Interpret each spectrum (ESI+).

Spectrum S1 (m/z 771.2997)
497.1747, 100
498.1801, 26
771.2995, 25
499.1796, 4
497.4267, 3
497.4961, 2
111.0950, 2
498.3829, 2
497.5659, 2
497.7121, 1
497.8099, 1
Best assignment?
Ion C41H48NaO13+, likely [M+Na]+ of C41H48O13; structure open. Another ion of the same compound would help confirm this. Retention time: 31.4 min.

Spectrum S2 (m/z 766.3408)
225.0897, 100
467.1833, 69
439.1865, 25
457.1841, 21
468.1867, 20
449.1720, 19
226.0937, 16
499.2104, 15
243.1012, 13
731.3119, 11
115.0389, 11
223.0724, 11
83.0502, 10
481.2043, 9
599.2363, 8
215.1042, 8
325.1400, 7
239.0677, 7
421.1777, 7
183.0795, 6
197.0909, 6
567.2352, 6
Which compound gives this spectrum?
Ion C41H52NO13+, likely [M+NH4]+ of C41H48O13; structure open. Class: Prenol lipids. A better scan would help confirm this. Retention time: 31.5 min.
Possible structures for C41H48O13 [M+NH4]+ (probability): Chlorajaponol, (rel)-, CC=C(C)C(=O)OCC1(O)C2CC2C2(C)C1CC1=C(COC(=O)CCC(=O)OC)C(=O)OC13C1C(=C(C)C(=O)OC)C(=O)C(O)C4(C)C1=C(CC32)C1CC14 25%; COC(=O)CCC(=O)OCC1=C2CC3C(O)(COC(=O)C=C(C)C)C4CC4C3(C)C3CC4=C5C(C(=C(C)C(=O)OC)C(=O)C(O)C5(C)C5CC45)C23OC1=O (in silico) 4%; something else 71%
Annotated peaks: 115.0389 C5H7O3+; 183.0795 C13H11O+; 215.1042 C14H15O2+; 239.0677 C15H11O3+; 243.1012 C15H15O3+; 325.1400 C20H21O4+; 421.1777 C29H25O3+; 439.1865 C29H27O4+; 457.1841 C25H29O8+; 467.1833 C30H27O5+; 481.2043 C24H33O10+; 499.2104 C31H31O6+

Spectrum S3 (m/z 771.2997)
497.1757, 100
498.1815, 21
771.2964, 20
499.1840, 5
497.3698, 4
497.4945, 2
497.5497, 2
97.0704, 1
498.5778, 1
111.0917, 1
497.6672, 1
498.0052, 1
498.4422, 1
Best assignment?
Ion C41H48NaO13+, likely [M+Na]+ of C41H48O13; structure open. Class: Prenol lipids. Another ion of the same compound would help confirm this. Retention time: 31.5 min.

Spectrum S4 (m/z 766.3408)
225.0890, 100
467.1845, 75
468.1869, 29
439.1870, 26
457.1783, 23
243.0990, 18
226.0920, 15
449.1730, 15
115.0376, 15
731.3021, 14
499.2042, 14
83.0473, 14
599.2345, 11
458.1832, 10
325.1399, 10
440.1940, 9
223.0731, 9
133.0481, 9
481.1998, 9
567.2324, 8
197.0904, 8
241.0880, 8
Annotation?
The ion is C41H52NO13+. Class: Prenol lipids. A better scan would help confirm this. Retention time: 31.5 min.
Annotated peaks: 115.0376 C5H7O3+; 133.0481 C5H9O4+; 223.0731 C15H11O2+; 243.0990 C15H15O3+; 325.1399 C20H21O4+; 439.1870 C29H27O4+; 467.1845 C30H27O5+; 481.1998 C31H29O5+; 499.2042 C23H33NO11+•; 599.2345 C31H37NO11+•; 731.3021 C41H47O12+ (loss of H2O + NH3)

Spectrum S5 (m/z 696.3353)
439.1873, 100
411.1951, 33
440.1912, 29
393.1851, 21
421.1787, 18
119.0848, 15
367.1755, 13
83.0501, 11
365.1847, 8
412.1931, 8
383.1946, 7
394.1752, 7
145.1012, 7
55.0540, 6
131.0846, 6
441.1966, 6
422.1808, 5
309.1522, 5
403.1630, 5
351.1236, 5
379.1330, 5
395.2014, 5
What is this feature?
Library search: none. Formula: undetermined. Small ions: 145.1012 C11H13+, 131.0846 C10H11+, 119.0848 C9H11+, 55.0540 C4H7+. Retention time: 31.6 min.

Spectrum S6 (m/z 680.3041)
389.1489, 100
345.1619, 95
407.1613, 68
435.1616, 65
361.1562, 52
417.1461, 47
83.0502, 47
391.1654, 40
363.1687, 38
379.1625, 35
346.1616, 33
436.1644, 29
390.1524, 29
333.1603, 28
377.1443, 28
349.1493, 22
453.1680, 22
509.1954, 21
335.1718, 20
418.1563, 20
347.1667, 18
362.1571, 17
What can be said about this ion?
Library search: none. Formula: undetermined. Retention time: 31.7 min.

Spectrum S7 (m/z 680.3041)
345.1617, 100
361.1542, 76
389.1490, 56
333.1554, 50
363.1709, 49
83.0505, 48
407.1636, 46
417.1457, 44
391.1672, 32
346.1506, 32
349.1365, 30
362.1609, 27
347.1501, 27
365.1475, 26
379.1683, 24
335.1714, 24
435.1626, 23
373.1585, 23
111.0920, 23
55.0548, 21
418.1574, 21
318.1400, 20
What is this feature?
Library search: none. Formula: undetermined. Small ions: 111.0920 C6H11N2+, 55.0548 C4H7+. Retention time: 31.7 min.

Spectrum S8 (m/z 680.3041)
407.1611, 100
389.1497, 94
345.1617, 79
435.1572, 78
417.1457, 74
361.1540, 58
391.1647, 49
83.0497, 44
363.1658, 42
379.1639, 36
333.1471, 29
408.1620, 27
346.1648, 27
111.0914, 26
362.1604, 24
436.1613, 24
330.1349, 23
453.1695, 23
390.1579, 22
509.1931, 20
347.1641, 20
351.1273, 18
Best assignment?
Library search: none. Formula: undetermined. Small ions: 111.0914 C6H11N2+, 83.0497 C5H7O+. Retention time: 31.7 min.

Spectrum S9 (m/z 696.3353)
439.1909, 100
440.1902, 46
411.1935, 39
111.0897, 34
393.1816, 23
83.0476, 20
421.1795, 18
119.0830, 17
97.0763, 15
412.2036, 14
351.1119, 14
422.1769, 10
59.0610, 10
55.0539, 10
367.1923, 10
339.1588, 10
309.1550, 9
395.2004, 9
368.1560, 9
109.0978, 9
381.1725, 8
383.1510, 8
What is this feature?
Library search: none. Formula: undetermined. Small ions: 97.0763 C5H9N2+, 59.0610 C2H7N2+, 55.0539 C4H7+. Retention time: 31.7 min.

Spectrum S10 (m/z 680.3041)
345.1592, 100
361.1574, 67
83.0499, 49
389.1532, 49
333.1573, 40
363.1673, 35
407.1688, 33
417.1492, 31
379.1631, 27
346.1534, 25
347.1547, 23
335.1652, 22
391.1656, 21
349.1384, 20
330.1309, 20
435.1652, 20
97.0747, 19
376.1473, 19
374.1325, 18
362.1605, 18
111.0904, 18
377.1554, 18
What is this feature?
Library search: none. Formula: undetermined. Small ions: 83.0499 C5H7O+. Retention time: 31.8 min.

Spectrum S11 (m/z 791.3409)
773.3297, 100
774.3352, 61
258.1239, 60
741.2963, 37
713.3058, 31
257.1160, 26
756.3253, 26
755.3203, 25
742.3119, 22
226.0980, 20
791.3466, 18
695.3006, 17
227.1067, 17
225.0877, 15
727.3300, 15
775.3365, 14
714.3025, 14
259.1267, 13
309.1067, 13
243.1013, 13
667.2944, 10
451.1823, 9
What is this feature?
Tentative composition C47H51O11+. A better scan would help confirm this. Retention time: 32.5 min.
Annotated peaks: 226.0980 C15H14O2+•; 227.1067 C15H15O2+; 243.1013 C15H15O3+; 257.1160 C16H17O3+; 258.1239 C16H18O3+•; 695.3006 C45H43O7+ (loss of C2H8O4); 713.3058 C45H45O8+ (loss of C2H6O3); 714.3025 C41H46O11+•; 741.2963 C46H45O9+ (loss of CH6O2); 742.3119 C46H46O9+•; 755.3203 C47H47O9+ (loss of 2 H2O); 756.3253 C47H48O9+•; 773.3297 C47H49O10+ (loss of H2O); 774.3352 C47H50O10+•; 791.3466 C47H51O11+ (precursor)

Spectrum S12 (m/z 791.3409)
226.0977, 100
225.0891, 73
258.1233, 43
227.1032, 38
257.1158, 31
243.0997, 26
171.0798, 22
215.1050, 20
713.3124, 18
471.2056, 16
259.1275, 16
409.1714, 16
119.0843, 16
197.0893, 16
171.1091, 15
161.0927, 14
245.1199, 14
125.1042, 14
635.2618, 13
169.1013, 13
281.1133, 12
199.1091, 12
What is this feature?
Tentative composition C47H51O11+. Retention time: 32.5 min.
Possible structures for C47H52O12 [M+H-H2O]+ (probability): COC(=O)C(C)=C1C(=O)C(O)C2C3=C(CCC(C(=O)OC)(C4=CC5=C(CC(C)(C(=O)OC)C6=CC7=C(C)C8CC8C7(C)C(O)C6=O)C6CC6C5(C)C(O)C4=O)C13)C1CC12 13%; something else 87%
Annotated peaks: 119.0843 C9H11+; 169.1013 C13H13+; 171.0798 C12H11O+; 215.1050 C14H15O2+; 226.0977 C15H14O2+•; 243.0997 C15H15O3+; 257.1158 C16H17O3+; 258.1233 C16H18O3+•; 409.1714 C17H29O11+; 635.2618 C39H39O8+ (loss of C8H12O3); 713.3124 C45H45O8+ (loss of C2H6O3)

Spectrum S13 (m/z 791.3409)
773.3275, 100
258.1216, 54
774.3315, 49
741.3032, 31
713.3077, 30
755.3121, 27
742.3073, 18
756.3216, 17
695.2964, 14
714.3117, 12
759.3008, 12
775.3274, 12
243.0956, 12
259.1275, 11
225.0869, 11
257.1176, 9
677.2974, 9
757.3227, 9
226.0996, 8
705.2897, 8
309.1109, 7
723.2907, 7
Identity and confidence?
Tentative composition C47H51O11+. A better scan would help confirm this. Retention time: 32.5 min.
Annotated peaks: 257.1176 C16H17O3+; 309.1109 C19H17O4+; 677.2974 C38H45O11+ (loss of C9H6); 695.2964 C45H43O7+ (loss of C2H8O4); 713.3077 C45H45O8+ (loss of C2H6O3); 723.2907 C46H43O8+ (loss of CH8O3); 741.3032 C46H45O9+ (loss of CH6O2); 742.3073 C46H46O9+•; 755.3121 C47H47O9+ (loss of 2 H2O); 756.3216 C47H48O9+•; 773.3275 C47H49O10+ (loss of H2O)

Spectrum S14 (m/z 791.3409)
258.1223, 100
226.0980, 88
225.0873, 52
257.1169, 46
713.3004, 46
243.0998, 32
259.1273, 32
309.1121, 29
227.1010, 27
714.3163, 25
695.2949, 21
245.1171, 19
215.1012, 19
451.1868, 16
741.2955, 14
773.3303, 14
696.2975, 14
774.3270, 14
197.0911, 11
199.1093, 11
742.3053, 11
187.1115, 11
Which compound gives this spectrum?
Tentative composition C47H51O11+. Retention time: 32.5 min.
Possible structures for C47H52O12 [M+H-H2O]+ (probability): COC(=O)C(C)=C1C(=O)C(O)C2C3=C(CCC(C(=O)OC)(C4=CC5=C(CC(C)(C(=O)OC)C6=CC7=C(C)C8CC8C7(C)C(O)C6=O)C6CC6C5(C)C(O)C4=O)C13)C1CC12 13%; something else 87%
Annotated peaks: 187.1115 C13H15O+; 199.1093 C14H15O+; 226.0980 C15H14O2+•; 243.0998 C15H15O3+; 245.1171 C15H17O3+; 257.1169 C16H17O3+; 258.1223 C16H18O3+•; 309.1121 C19H17O4+; 451.1868 C30H27O4+; 695.2949 C45H43O7+ (loss of C2H8O4); 714.3163 C45H46O8+•; 742.3053 C46H46O9+•; 773.3303 C47H49O10+ (loss of H2O)

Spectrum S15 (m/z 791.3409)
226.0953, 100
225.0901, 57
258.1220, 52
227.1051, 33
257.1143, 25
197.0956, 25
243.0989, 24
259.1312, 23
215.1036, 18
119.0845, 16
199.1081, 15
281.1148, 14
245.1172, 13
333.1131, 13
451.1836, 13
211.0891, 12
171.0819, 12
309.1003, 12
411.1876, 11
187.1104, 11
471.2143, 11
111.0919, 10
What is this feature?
Tentative composition C47H51O11+. Retention time: 32.5 min.
Possible structures for C47H52O12 [M+H-H2O]+ (probability): COC(=O)C(C)=C1C(=O)C(O)C2C3=C(CCC(C(=O)OC)(C4=CC5=C(CC(C)(C(=O)OC)C6=CC7=C(C)C8CC8C7(C)C(O)C6=O)C6CC6C5(C)C(O)C4=O)C13)C1CC12 13%; something else 87%
Annotated peaks: 119.0845 C9H11+; 187.1104 C13H15O+; 197.0956 C14H13O+; 227.1051 C15H15O2+; 243.0989 C15H15O3+; 245.1172 C15H17O3+; 257.1143 C16H17O3+; 258.1220 C16H18O3+•; 259.1312 C16H19O3+; 281.1148 C18H17O3+; 333.1131 C21H17O4+; 471.2143 C30H31O5+

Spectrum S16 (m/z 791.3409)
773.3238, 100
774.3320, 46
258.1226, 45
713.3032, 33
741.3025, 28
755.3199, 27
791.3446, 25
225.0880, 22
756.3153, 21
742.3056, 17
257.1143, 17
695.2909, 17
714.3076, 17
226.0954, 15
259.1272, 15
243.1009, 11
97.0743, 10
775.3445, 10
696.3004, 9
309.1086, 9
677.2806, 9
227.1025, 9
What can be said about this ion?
Tentative composition C47H51O11+. A better scan would help confirm this. Retention time: 32.5 min.
Annotated peaks: 243.1009 C15H15O3+; 257.1143 C16H17O3+; 258.1226 C16H18O3+•; 309.1086 C19H17O4+; 713.3032 C45H45O8+ (loss of C2H6O3); 741.3025 C46H45O9+ (loss of CH6O2); 742.3056 C46H46O9+•; 755.3199 C47H47O9+ (loss of 2 H2O); 773.3238 C47H49O10+ (loss of H2O); 774.3320 C47H50O10+•; 791.3446 C47H51O11+ (precursor)

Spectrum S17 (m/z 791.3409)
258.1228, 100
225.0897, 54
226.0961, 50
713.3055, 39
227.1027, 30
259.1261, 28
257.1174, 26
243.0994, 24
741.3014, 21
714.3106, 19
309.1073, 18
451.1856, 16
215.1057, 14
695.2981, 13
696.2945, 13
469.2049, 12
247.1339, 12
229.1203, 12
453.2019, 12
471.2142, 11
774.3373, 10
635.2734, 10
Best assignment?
Tentative composition C47H51O11+. Retention time: 32.5 min.
Possible structures for C47H52O12 [M+H-H2O]+ (probability): COC(=O)C(C)=C1C(=O)C(O)C2C3=C(CCC(C(=O)OC)(C4=CC5=C(CC(C)(C(=O)OC)C6=CC7=C(C)C8CC8C7(C)C(O)C6=O)C6CC6C5(C)C(O)C4=O)C13)C1CC12 13%; something else 87%
Annotated peaks: 215.1057 C14H15O2+; 226.0961 C15H14O2+•; 229.1203 C15H17O2+; 243.0994 C15H15O3+; 257.1174 C16H17O3+; 258.1228 C16H18O3+•; 451.1856 C30H27O4+; 453.2019 C30H29O4+; 469.2049 C23H33O10+; 471.2142 C30H31O5+; 695.2981 C45H43O7+ (loss of C2H8O4); 696.2945 C41H44O10+•; 713.3055 C45H45O8+ (loss of C2H6O3); 741.3014 C46H45O9+ (loss of CH6O2); 774.3373 C47H50O10+•

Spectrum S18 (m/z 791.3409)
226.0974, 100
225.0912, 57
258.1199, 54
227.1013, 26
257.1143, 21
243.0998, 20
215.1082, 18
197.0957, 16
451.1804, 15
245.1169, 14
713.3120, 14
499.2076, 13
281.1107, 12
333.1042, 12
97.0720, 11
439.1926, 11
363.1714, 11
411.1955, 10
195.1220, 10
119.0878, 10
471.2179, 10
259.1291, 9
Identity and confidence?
Tentative composition C47H51O11+. Retention time: 32.5 min.
Possible structures for C47H52O12 [M+H-H2O]+ (probability): COC(=O)C(C)=C1C(=O)C(O)C2C3=C(CCC(C(=O)OC)(C4=CC5=C(CC(C)(C(=O)OC)C6=CC7=C(C)C8CC8C7(C)C(O)C6=O)C6CC6C5(C)C(O)C4=O)C13)C1CC12 13%; something else 87%
Annotated peaks: 195.1220 C8H19O5+; 197.0957 C14H13O+; 226.0974 C15H14O2+•; 243.0998 C15H15O3+; 245.1169 C15H17O3+; 257.1143 C16H17O3+; 363.1714 C27H23O+; 411.1955 C28H27O3+; 439.1926 C22H31O9+; 499.2076 C31H31O6+; 713.3120 C45H45O8+ (loss of C2H6O3)

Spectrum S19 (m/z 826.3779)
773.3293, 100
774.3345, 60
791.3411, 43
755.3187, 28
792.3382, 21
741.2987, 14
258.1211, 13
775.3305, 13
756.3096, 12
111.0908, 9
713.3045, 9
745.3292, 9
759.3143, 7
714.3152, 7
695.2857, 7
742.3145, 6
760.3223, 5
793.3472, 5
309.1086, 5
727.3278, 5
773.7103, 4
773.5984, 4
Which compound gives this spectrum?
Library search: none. Formula: undetermined. Losses from the precursor: H2O + NH3 to 791.3411. Small ions: 111.0908 C6H11N2+. Retention time: 32.5 min.

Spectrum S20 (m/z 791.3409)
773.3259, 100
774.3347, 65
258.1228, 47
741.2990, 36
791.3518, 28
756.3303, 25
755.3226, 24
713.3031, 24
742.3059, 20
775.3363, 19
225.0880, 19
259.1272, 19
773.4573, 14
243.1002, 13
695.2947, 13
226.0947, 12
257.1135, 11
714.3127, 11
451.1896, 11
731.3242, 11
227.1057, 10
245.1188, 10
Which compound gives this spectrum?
Tentative composition C47H51O11+. A better scan would help confirm this. Retention time: 32.6 min.
Annotated peaks: 227.1057 C15H15O2+; 243.1002 C15H15O3+; 258.1228 C16H18O3+•; 451.1896 C30H27O4+; 695.2947 C45H43O7+ (loss of C2H8O4); 713.3031 C45H45O8+ (loss of C2H6O3); 714.3127 C45H46O8+•; 741.2990 C46H45O9+ (loss of CH6O2); 742.3059 C46H46O9+•; 755.3226 C47H47O9+ (loss of 2 H2O); 756.3303 C47H48O9+•; 773.3259 C47H49O10+ (loss of H2O); 774.3347 C47H50O10+•

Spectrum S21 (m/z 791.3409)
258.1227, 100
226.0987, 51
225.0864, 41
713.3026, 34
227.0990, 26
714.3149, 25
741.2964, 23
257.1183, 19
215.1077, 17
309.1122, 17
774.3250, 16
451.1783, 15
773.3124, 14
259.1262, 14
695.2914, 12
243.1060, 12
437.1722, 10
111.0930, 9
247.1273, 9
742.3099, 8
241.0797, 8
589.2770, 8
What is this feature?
Tentative composition C47H51O11+. A better scan would help confirm this. Retention time: 32.6 min.
Annotated peaks: 226.0987 C15H14O2+•; 243.1060 C8H19O8+; 258.1227 C16H18O3+•; 309.1122 C19H17O4+; 437.1722 C29H25O4+; 589.2770 C35H41O8+; 695.2914 C45H43O7+ (loss of C2H8O4); 713.3026 C45H45O8+ (loss of C2H6O3); 714.3149 C45H46O8+•; 741.2964 C46H45O9+ (loss of CH6O2)

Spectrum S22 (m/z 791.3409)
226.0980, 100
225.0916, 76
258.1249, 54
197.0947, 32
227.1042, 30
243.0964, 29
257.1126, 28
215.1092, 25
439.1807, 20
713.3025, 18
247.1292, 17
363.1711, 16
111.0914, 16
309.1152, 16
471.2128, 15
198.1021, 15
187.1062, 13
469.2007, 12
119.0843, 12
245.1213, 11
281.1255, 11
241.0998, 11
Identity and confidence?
Tentative composition C47H51O11+. Retention time: 32.6 min.
Possible structures for C47H52O12 [M+H-H2O]+ (probability): COC(=O)C(C)=C1C(=O)C(O)C2C3=C(CCC(C(=O)OC)(C4=CC5=C(CC(C)(C(=O)OC)C6=CC7=C(C)C8CC8C7(C)C(O)C6=O)C6CC6C5(C)C(O)C4=O)C13)C1CC12 13%; something else 87%
Annotated peaks: 119.0843 C9H11+; 197.0947 C14H13O+; 198.1021 C14H14O+•; 226.0980 C15H14O2+•; 241.0998 C19H13+; 258.1249 C16H18O3+•; 309.1152 C12H21O9+; 363.1711 C27H23O+; 469.2007 C30H29O5+; 471.2128 C30H31O5+; 713.3025 C45H45O8+ (loss of C2H6O3)

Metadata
Species: Sarcandra hainanensis
MS platform: 6520B Q-TOF LC/MS
Study design: UPLC-MS/MS profiling of a Sarcandra hainanensis plant extract to discover lindenane sesquiterpenoids. Runs differ only by the precursor m/z range acquired; there is no comparison between experimental groups.
Sample: material: plant extract
Title: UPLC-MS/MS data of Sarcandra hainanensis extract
